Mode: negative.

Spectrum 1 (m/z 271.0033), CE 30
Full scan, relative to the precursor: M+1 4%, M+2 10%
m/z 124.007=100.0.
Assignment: Tentative composition C4H12N2NaO6S2-. This ion alone may not settle the call. (p = 0.87). It comes off at 0.6 min.
Annotated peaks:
  124.007 = C2H6NO3S-

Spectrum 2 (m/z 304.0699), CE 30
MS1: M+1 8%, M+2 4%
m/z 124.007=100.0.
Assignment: Tentative composition C8H18NO9S-. This ion alone may not settle the call. (p = 0.73). It comes off at 0.6 min.
Annotated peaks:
  124.007 = C2H6NO3S-

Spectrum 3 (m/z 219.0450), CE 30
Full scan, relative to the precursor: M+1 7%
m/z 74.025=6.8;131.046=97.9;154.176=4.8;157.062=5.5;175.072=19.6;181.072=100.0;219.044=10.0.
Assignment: Small ions: 157.062 C6H9N2O3-, 74.025 C2H4NO2-. No formula scored well. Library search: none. It comes off at 0.6 min.

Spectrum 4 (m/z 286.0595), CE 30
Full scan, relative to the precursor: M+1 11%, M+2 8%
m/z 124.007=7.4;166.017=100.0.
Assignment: Likely formula C8H17NO8S ([M-H]-, ion C8H16NO8S-). (p = 0.75). It comes off at 0.6 min.
Possible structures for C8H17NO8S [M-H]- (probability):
  O=S(=O)(O)CCNC1OC(CO)C(O)C(O)C1O 11%
  O=CC(NCCS(=O)(=O)O)C(O)C(O)C(O)CO (in silico) 6%
  O=C(CNCCS(=O)(=O)O)C(O)C(O)C(O)CO 4%
  none of these 79%
Annotated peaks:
  124.007 = C2H6NO3S-
  166.017 = C4H8NO4S-

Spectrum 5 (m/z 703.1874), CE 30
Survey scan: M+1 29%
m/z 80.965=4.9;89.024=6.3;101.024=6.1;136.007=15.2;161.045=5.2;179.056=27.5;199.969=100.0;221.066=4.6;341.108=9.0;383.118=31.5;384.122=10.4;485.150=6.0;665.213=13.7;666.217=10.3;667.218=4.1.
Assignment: Small ions: 161.045 C6H9O5-, 101.024 C4H5O3-, 89.024 C3H5O3-. Tentative formulas, best first: C41H30F3N2O4S- 0.11. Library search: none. It comes off at 0.7 min.

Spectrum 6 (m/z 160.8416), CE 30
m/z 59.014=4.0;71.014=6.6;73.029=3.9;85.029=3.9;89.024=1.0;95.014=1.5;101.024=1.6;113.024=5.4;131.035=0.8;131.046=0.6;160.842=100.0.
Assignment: No formula scored well. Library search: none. It comes off at 0.7 min.

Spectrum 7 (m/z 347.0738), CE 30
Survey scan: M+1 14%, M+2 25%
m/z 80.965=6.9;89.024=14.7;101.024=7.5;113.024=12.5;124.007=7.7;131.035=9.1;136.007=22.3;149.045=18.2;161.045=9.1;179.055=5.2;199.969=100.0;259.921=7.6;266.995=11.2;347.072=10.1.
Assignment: Small ions: 161.045 C6H9O5-, 149.045 C5H9O5-, 131.035 C5H7O4-, 113.024 C5H5O3-, 101.024 C4H5O3-, 89.024 C3H5O3-. Tentative formulas, best first: C13H19N2O5S2- 0.19. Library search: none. It comes off at 0.7 min.

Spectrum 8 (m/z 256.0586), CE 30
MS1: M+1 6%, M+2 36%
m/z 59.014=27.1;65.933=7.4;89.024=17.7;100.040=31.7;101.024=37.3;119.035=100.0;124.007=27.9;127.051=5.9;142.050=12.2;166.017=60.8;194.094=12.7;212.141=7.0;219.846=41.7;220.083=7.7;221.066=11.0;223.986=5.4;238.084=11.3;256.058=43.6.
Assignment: Tentatively N-acetylglucosamine, CC(=O)NC1C(O)OC(CO)C(O)C1O or a related isomer (C8H15NO6, [M+Cl]-). Class: Organooxygen compounds. (p = 0.58). It comes off at 0.7 min.
Possible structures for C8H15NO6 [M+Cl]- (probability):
  N-acetylglucosamine, CC(=O)NC1C(O)OC(CO)C(O)C1O 35%
  N-Acetyl-D-Mannosamine, CC(=O)NC(C=O)C(O)C(O)C(O)CO 15%
  CN(C=O)C1C(O)OC(CO)C(O)C1O 4%
  none of these 46%
Annotated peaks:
  59.014 = C2H3O2-
  89.024 = C3H5O3-
  100.040 = C4H6NO2-
  101.024 = C4H5O3-
  119.035 = C4H7O4-
  142.050 = C6H8NO3-
  256.058 = C8H15ClNO6- (precursor)

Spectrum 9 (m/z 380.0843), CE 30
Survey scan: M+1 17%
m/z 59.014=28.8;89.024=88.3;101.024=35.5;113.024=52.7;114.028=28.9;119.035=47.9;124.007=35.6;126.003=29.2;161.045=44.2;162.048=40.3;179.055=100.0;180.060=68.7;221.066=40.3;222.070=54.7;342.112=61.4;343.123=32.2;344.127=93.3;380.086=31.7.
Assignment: Small ions: 161.045 C6H9O5-, 119.035 C4H7O4-, 113.024 C5H5O3-, 101.024 C4H5O3-, 89.024 C3H5O3-, 59.014 C2H3O2-. Possible markers: 161.045 (hexose fragment), 113.024 (hexuronic acid or hexose fragment), 89.024 (lactate). No formula scored well. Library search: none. It comes off at 0.7 min.

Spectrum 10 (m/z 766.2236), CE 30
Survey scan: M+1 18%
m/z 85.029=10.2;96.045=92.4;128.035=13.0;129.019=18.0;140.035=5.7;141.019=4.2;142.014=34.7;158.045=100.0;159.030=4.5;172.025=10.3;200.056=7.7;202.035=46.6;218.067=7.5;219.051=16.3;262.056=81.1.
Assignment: Small ions: 172.025 C6H6NO5-, 158.045 C6H8NO4-, 142.014 C5H4NO4-, 140.035 C6H6NO3-, 129.019 C5H5O4-, 128.035 C5H6NO3-, 96.045 C5H6NO-, 85.029 C4H5O2-. No formula scored well. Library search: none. It comes off at 0.7 min.

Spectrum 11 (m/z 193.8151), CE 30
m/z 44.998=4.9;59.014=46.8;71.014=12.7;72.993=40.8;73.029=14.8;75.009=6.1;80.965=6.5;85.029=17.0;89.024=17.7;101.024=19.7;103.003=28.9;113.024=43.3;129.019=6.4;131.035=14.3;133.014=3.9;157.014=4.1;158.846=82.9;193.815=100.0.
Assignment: No formula scored well. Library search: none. The spectrum may be mixed. It comes off at 0.7 min.

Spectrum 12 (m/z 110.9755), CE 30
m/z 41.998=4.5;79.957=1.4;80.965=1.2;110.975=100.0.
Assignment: Ion formula CH3O4S-; adduct and structure open. It comes off at 0.7 min.

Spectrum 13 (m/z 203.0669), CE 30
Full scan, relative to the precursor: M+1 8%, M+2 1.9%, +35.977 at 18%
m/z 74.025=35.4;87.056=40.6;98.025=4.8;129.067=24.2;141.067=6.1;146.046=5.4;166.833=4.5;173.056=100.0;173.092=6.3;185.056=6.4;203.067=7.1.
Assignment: Tentatively 2-[[(2S)-2-acetamido-3-hydroxypropanoyl]amino]acetic acid, CC(=O)NC(CO)C(=O)NCC(=O)O or a related isomer (C7H12N2O5, [M-H]-). Class: Carboxylic acids and derivatives. (p = 0.53). It comes off at 0.7 min.
Possible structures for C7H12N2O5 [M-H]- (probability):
  2-[[(2S)-2-acetamido-3-hydroxypropanoyl]amino]acetic acid, CC(=O)NC(CO)C(=O)NCC(=O)O 53%
  2-[(2-acetamidoacetyl)amino]-3-hydroxypropanoic acid, CC(=O)NCC(=O)NC(CO)C(=O)O 4%
  none of these 43%
Annotated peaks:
  74.025 = C2H4NO2-
  87.056 = C3H7N2O-
  98.025 = C4H4NO2-
  129.067 = C5H9N2O2- (loss of C2H2O3)
  141.067 = C6H9N2O2- (loss of CH2O3)
  146.046 = C5H8NO4- (loss of C2H3NO)
  173.056 = C6H9N2O4- (loss of CH2O)
  185.056 = C7H9N2O4- (loss of H2O)
  203.067 = C7H11N2O5- (precursor)

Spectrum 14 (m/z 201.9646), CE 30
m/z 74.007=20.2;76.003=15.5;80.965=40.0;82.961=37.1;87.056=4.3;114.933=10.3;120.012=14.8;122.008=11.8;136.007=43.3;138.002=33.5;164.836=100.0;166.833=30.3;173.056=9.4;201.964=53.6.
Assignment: Tentative composition C3H5FNO4S2-. It comes off at 0.7 min.

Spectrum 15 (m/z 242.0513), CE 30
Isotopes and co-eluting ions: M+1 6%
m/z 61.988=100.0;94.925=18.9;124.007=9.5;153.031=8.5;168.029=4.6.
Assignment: Losses from the precursor: C6H12O6 to 61.988. Tentative formulas, best first: C6H12NO9- 0.44. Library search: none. It comes off at 0.7 min.

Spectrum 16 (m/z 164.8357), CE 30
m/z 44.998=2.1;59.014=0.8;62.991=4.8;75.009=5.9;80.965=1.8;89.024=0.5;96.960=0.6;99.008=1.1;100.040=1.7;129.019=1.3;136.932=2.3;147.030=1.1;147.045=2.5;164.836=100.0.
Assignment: No formula scored well. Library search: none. It comes off at 0.8 min.

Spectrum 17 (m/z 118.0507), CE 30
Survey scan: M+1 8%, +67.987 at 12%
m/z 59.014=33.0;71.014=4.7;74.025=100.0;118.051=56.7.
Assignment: [M-H]- of C4H9NO3; best candidate, uncertain: threonine, CC(O)C(N)C(=O)O. Class: Carboxylic acids and derivatives. (p = 0.70). It comes off at 0.8 min.
Possible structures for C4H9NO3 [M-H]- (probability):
  threonine, CC(O)C(N)C(=O)O 70%
  none of these 30%
Annotated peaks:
  59.014 = C2H3O2- (loss of C2H5NO)
  71.014 = C3H3O2- (loss of CH5NO)
  74.025 = C2H4NO2- (loss of C2H4O)
  118.051 = C4H8NO3- (precursor)

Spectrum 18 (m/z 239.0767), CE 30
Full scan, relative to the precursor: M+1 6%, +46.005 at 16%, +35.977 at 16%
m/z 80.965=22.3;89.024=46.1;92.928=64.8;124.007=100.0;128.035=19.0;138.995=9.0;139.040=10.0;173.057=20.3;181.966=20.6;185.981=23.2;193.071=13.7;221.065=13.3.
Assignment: Ion formula C8H15O8-; adduct and structure open. Much of the strong signal is not assigned to this ion. It comes off at 0.8 min.

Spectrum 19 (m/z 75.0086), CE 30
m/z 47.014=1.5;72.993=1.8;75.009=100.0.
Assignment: Tentative composition C2H3O3-. Possibly formed in the source. It comes off at 0.8 min.

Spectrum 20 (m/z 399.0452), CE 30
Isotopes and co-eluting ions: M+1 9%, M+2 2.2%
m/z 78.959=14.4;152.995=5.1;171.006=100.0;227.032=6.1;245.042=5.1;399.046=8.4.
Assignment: [M-H]- of C9H22O13P2; best candidate, uncertain: bis(glycerophospho)glycerol, O=P(O)(OCC(O)CO)OCC(O)COP(=O)(O)OCC(O)CO. (p = 0.64). It comes off at 0.9 min.
Possible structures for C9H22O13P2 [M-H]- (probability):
  bis(glycerophospho)glycerol, O=P(O)(OCC(O)CO)OCC(O)COP(=O)(O)OCC(O)CO 64%
  O=P(O)(OCC(O)CO)OP(=O)(OCC(O)CO)OCC(O)CO 3%
  none of these 33%
Annotated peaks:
  78.959 = O3P-
  152.995 = C3H6O5P-
  171.006 = C3H8O6P-
  227.032 = C6H12O7P-
  245.042 = C6H14O8P-
  399.046 = C9H21O13P2- (precursor)

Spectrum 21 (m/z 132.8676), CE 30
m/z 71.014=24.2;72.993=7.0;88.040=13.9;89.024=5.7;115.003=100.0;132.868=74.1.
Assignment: No formula scored well. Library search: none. The spectrum may be mixed. It comes off at 0.9 min.

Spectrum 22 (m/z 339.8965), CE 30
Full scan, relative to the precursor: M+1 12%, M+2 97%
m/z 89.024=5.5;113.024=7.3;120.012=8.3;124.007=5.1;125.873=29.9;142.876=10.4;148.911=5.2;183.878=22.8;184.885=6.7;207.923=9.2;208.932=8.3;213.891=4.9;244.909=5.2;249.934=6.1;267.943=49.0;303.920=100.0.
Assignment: Reads as inorganic or metal-containing ion. (p = 0.80). It comes off at 0.9 min.

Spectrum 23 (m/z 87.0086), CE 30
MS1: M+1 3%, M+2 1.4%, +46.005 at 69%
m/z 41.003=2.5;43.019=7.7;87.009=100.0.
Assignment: Ion formula C3H3O3-; adduct and structure open. (p = 1.00). It comes off at 0.9 min.
Annotated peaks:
  41.003 = C2HO- (loss of CH2O2)
  43.019 = C2H3O- (loss of CO2)
  87.009 = C3H3O3- (precursor)

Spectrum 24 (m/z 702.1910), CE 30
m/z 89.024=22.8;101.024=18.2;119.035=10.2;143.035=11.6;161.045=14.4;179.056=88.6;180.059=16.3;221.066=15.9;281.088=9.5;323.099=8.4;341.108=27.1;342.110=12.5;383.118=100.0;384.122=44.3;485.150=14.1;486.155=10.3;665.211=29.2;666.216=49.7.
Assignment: Losses from the precursor: HCl to 666.216. Small ions: 161.045 C6H9O5-, 143.035 C6H7O4-, 119.035 C4H7O4-, 101.024 C4H5O3-, 89.024 C3H5O3-. Possible markers: 89.024 (lactate). No formula scored well. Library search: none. It comes off at 0.9 min.

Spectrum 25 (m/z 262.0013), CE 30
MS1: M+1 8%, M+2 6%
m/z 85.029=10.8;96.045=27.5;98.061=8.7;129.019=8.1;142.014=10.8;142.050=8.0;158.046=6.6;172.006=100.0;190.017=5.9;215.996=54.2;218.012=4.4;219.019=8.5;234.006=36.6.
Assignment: Losses from the precursor: CO to 234.006, CH2O2 to 215.996. Small ions: 158.046 C6H8NO4-, 142.050 C6H8NO3-, 142.014 C5H4NO4-, 129.019 C5H5O4-, 96.045 C5H6NO-, 85.029 C4H5O2-. No formula scored well. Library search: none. It comes off at 0.9 min.

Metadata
Species: Mus musculus
Acquired on: Thermo Orbitrap Exploris 120
Dose: 24 mg/kg
Strain: C57BL/6J
Time: 8 weeks
Extract: 80% methanol-water
Treatment: sodium fluoride (gavage)
Material: ileal contents
Title: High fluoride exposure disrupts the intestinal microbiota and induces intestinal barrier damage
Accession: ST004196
